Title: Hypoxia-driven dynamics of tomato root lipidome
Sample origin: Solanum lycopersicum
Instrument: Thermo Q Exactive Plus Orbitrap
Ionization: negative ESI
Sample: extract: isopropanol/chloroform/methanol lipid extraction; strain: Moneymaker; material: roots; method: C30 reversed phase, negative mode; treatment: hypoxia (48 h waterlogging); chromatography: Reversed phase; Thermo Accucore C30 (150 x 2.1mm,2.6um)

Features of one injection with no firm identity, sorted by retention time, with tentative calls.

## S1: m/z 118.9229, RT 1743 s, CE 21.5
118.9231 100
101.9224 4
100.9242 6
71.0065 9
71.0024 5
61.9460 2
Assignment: Likely inorganic or metal-containing ion. This scan alone may not settle the call. The spectrum may be mixed.

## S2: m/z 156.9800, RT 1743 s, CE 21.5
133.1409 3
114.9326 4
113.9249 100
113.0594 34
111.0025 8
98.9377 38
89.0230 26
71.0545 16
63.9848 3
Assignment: Likely inorganic or metal-containing ion. The spectrum may be mixed.

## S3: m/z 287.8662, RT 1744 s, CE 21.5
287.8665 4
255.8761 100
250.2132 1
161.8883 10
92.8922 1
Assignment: Likely inorganic or metal-containing ion.

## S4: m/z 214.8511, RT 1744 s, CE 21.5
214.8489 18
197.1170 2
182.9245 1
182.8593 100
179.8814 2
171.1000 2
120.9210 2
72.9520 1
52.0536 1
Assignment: Likely inorganic or metal-containing ion. This scan alone may not settle the call. The spectrum may be mixed.

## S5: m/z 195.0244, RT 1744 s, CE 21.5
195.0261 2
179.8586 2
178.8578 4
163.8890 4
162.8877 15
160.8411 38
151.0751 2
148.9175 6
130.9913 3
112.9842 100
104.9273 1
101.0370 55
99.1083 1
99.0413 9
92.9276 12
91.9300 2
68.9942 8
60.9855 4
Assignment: Likely inorganic or metal-containing ion. The spectrum may be mixed.

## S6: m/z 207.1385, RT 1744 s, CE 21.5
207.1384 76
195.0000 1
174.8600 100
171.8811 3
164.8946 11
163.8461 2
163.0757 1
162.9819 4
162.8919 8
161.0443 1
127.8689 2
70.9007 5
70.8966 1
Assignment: Ion formula C13H19O2-; adduct and structure open. May be an in-source fragment. Some main peaks are unassigned, so the spectrum may be mixed. The spectrum may be mixed.

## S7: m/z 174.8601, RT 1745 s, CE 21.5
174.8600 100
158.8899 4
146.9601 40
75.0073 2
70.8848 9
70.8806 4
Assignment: Likely inorganic or metal-containing ion. This scan alone may not settle the call. The spectrum may be mixed.

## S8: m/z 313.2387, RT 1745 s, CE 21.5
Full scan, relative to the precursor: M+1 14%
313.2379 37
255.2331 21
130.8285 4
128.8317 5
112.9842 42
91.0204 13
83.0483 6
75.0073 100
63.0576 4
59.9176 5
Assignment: Likely formula C18H34O4 ([M-H]-, ion C18H33O4-).

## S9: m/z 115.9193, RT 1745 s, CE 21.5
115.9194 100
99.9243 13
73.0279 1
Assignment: Likely inorganic or metal-containing ion. This scan alone may not settle the call.

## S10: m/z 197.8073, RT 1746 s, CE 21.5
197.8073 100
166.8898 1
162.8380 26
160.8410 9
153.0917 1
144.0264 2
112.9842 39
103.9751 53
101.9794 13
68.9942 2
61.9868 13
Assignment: Likely inorganic or metal-containing ion. The spectrum may be mixed.

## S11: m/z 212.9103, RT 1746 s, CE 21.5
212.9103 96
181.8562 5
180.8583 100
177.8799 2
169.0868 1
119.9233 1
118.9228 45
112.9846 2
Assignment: Likely inorganic or metal-containing ion. The spectrum may be mixed.

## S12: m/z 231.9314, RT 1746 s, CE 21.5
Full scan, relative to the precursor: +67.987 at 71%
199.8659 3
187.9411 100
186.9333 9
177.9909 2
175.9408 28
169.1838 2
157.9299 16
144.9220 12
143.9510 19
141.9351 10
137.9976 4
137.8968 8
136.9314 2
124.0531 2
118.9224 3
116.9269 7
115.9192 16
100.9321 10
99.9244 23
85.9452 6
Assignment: Likely inorganic or metal-containing ion.

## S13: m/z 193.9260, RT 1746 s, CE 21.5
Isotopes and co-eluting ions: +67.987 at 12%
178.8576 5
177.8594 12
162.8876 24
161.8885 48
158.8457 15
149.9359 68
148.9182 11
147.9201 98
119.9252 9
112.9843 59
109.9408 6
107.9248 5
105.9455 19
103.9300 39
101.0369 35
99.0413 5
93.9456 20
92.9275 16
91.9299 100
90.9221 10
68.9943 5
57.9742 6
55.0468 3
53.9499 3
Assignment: Likely inorganic or metal-containing ion.

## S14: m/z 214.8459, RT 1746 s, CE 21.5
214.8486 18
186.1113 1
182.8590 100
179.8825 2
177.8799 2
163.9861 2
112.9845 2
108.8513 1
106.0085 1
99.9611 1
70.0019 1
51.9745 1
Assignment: Likely inorganic or metal-containing ion. The spectrum may be mixed.

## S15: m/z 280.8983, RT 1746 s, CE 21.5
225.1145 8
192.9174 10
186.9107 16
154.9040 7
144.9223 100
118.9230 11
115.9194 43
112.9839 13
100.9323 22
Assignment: Likely inorganic or metal-containing ion.

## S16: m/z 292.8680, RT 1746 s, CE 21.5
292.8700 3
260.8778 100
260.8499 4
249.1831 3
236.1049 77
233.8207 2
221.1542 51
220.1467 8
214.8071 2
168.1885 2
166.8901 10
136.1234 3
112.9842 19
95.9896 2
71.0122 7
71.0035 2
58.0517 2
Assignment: Likely inorganic or metal-containing ion. The spectrum may be mixed.

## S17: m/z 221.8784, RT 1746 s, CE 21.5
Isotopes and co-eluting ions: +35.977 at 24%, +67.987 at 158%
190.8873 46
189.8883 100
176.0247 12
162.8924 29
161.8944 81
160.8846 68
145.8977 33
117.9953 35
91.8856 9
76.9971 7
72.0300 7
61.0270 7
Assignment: Likely inorganic or metal-containing ion.

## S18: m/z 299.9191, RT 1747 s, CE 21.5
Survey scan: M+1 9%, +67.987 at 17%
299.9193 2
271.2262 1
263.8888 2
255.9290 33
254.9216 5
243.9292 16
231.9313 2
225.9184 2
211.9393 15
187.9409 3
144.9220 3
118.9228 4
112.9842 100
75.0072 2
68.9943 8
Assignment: Likely inorganic or metal-containing ion.

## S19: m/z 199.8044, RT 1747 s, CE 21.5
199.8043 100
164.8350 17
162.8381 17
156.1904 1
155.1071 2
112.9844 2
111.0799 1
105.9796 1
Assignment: Likely inorganic or metal-containing ion. This scan alone may not settle the call.
